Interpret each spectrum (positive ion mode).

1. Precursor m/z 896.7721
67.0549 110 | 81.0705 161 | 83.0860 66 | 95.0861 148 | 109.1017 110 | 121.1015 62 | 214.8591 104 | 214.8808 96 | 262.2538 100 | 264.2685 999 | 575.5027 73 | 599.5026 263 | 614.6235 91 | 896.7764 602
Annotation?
Ion formula probably C56H104NaO6+. What was isolated is the M+1 isotope of that ion. Elutes at 14.9 min.

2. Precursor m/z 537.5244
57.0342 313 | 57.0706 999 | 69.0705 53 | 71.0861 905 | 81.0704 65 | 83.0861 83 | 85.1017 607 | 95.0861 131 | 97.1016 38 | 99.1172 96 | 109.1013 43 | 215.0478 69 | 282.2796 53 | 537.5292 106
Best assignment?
Ion formula probably C35H69O3+. Elutes at 14.9 min.
Peaks: m/z 57.0342 C3H5O+; m/z 57.0706 C4H9+; m/z 69.0705 C5H9+; m/z 71.0861 C5H11+; m/z 81.0704 C6H9+; m/z 83.0861 C6H11+; m/z 85.1017 C6H13+; m/z 95.0861 C7H11+; m/z 99.1172 C7H15+; m/z 109.1013 C8H13+; m/z 537.5292 C35H69O3+ (precursor)

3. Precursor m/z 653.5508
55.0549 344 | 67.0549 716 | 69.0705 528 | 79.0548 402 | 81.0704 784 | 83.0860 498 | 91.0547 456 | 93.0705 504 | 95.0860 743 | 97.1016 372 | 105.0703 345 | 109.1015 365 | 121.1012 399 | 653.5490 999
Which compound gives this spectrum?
C43H73O4+; most likely C43H74O5 as [M+H-H2O]+. No structure assigned. Elutes at 14.9 min.
Peaks: m/z 55.0549 C4H7+; m/z 67.0549 C5H7+; m/z 69.0705 C5H9+; m/z 79.0548 C6H7+; m/z 81.0704 C6H9+; m/z 83.0860 C6H11+; m/z 91.0547 C7H7+; m/z 93.0705 C7H9+; m/z 95.0860 C7H11+; m/z 97.1016 C7H13+; m/z 105.0703 C8H9+; m/z 109.1015 C8H13+; m/z 121.1012 C9H13+; m/z 653.5490 C43H73O4+ (precursor)

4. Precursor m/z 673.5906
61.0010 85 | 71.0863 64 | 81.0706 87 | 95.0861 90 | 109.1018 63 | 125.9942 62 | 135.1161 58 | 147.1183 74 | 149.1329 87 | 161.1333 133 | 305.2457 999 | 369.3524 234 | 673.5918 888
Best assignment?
C45H78NaO2+; most likely C45H78O2 as [M+Na]+. No structure assigned. Likely class: Steroids and steroid derivatives. Elutes at 14.9 min.
Peaks: m/z 71.0863 C5H11+; m/z 81.0706 C6H9+; m/z 95.0861 C7H11+; m/z 109.1018 C8H13+; m/z 147.1183 C11H15+; m/z 149.1329 C11H17+; m/z 161.1333 C12H17+; m/z 305.2457 C18H34NaO2+; m/z 369.3524 C27H45+; m/z 673.5918 C45H78NaO2+ (precursor)

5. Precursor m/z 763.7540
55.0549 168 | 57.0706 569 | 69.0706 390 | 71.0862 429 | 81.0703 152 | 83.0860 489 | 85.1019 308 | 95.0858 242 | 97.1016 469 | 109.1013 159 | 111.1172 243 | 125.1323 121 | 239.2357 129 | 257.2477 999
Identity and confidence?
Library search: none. Formula: undetermined. By mass alone: 125.1323 C9H17+, 111.1172 C8H15+, 109.1013 C8H13+, 97.1016 C7H13+, 95.0858 C7H11+, 85.1019 C6H13+, 83.0860 C6H11+, 81.0703 C6H9+, 71.0862 C5H11+, 69.0706 C5H9+, 57.0706 C4H9+, 55.0549 C4H7+. Elutes at 14.9 min.

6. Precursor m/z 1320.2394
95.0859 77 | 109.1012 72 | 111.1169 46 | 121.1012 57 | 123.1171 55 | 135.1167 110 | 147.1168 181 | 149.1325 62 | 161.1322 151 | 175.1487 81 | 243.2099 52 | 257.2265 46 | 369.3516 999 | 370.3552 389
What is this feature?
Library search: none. Formula: undetermined. By mass alone: 149.1325 C11H17+, 147.1168 C11H15+, 135.1167 C10H15+, 123.1171 C9H15+, 121.1012 C9H13+, 109.1012 C8H13+, 95.0859 C7H11+. Elutes at 14.9 min.

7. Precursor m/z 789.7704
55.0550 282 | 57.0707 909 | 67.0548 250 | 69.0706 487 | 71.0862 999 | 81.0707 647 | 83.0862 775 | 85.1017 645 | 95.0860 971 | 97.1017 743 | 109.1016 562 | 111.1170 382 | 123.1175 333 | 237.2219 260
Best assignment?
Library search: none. Formula: undetermined. By mass alone: 123.1175 C9H15+, 111.1170 C8H15+, 109.1016 C8H13+, 97.1017 C7H13+, 95.0860 C7H11+, 85.1017 C6H13+, 83.0862 C6H11+, 81.0707 C6H9+, 71.0862 C5H11+, 69.0706 C5H9+, 67.0548 C5H7+, 57.0707 C4H9+, 55.0550 C4H7+. Elutes at 15.0 min.

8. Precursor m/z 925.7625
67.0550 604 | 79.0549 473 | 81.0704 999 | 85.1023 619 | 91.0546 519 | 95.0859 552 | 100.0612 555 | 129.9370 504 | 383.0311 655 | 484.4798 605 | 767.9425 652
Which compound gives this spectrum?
Ion formula probably C57H106KO6+. Elutes at 15.0 min.
Peaks: m/z 67.0550 C5H7+; m/z 79.0549 C6H7+; m/z 81.0704 C6H9+; m/z 85.1023 C6H13+; m/z 91.0546 C7H7+; m/z 95.0859 C7H11+

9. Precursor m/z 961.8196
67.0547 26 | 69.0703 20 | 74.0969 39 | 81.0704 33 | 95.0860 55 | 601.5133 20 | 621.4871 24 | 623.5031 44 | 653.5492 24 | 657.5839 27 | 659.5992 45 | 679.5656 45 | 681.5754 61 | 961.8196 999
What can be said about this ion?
Composition C61H110NaO6+; not identified further. This ion alone may not settle the call. Elutes at 15.0 min.
Peaks: m/z 67.0547 C5H7+; m/z 69.0703 C5H9+; m/z 81.0704 C6H9+; m/z 95.0860 C7H11+; m/z 621.4871 C39H66NaO4+; m/z 653.5492 C41H74NaO4+; m/z 961.8196 C61H110NaO6+ (precursor)

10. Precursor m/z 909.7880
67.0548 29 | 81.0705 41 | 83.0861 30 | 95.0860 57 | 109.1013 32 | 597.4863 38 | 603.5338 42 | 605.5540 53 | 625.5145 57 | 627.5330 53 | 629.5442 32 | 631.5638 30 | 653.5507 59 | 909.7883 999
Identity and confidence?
C57H106NaO6+; most likely C57H106O6 as [M+Na]+. No structure assigned. Likely class: Glycerolipids. Elutes at 15.0 min.
Peaks: m/z 67.0548 C5H7+; m/z 81.0705 C6H9+; m/z 83.0861 C6H11+; m/z 95.0860 C7H11+; m/z 109.1013 C8H13+; m/z 597.4863 C37H66NaO4+; m/z 603.5338 C37H72NaO4+; m/z 605.5540 C39H73O4+; m/z 627.5330 C39H72NaO4+; m/z 631.5638 C39H76NaO4+; m/z 653.5507 C41H74NaO4+; m/z 909.7883 C57H106NaO6+ (precursor)

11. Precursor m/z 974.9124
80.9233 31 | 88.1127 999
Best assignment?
Ion formula probably C62H120NO6+. Likely class: Glycerolipids. Elutes at 15.1 min.

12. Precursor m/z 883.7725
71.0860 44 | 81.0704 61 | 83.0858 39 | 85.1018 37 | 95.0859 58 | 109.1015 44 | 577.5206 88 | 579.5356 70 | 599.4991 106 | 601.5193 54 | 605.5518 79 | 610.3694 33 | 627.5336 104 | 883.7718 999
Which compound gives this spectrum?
Composition C55H104NaO6+; not identified further. Elutes at 15.1 min.
Peaks: m/z 71.0860 C5H11+; m/z 81.0704 C6H9+; m/z 83.0858 C6H11+; m/z 85.1018 C6H13+; m/z 95.0859 C7H11+; m/z 109.1015 C8H13+; m/z 627.5336 C39H72NaO4+; m/z 883.7718 C55H104NaO6+ (precursor)

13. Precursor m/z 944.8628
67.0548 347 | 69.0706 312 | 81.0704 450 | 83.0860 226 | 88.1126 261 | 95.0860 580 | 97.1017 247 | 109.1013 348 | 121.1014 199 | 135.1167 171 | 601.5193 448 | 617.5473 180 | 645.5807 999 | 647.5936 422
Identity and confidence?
Composition C60H114NO6+; not identified further. Elutes at 15.1 min.
Peaks: m/z 67.0548 C5H7+; m/z 69.0706 C5H9+; m/z 81.0704 C6H9+; m/z 83.0860 C6H11+; m/z 95.0860 C7H11+; m/z 97.1017 C7H13+; m/z 109.1013 C8H13+; m/z 121.1014 C9H13+; m/z 135.1167 C10H15+; m/z 601.5193 C39H69O4+

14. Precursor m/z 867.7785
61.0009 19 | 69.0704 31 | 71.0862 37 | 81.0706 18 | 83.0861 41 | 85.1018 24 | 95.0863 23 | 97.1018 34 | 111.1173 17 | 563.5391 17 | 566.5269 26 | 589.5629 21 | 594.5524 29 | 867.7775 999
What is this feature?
Ion formula probably C55H104NaO5+. Elutes at 15.1 min.
Peaks: m/z 69.0704 C5H9+; m/z 71.0862 C5H11+; m/z 81.0706 C6H9+; m/z 83.0861 C6H11+; m/z 85.1018 C6H13+; m/z 95.0863 C7H11+; m/z 97.1018 C7H13+; m/z 111.1173 C8H15+; m/z 867.7775 C55H104NaO5+ (precursor)

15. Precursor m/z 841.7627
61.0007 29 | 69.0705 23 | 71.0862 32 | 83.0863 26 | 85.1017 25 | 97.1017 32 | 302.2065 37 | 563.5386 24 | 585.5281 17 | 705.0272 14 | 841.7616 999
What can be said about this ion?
Ion formula probably C53H102NaO5+. Elutes at 15.2 min.
Peaks: m/z 69.0705 C5H9+; m/z 71.0862 C5H11+; m/z 83.0863 C6H11+; m/z 85.1017 C6H13+; m/z 97.1017 C7H13+; m/z 563.5386 C35H72NaO3+; m/z 841.7616 C53H102NaO5+ (precursor)

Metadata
Source: Mus musculus
MS platform: Thermo Q Exactive HF-X Orbitrap
Preparation in this study: Flash-frozen liver crushed, extracted with water/methanol/MTBE with EquiSplash internal standard, reconstituted in IPA; RP C18 BEH LC, positive/negative switching, top 5 DDA on Q Exactive.
Genotype: wild type
Extract: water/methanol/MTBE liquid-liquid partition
Strain: C57BL/6J
Method: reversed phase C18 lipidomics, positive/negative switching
Material: liver
Data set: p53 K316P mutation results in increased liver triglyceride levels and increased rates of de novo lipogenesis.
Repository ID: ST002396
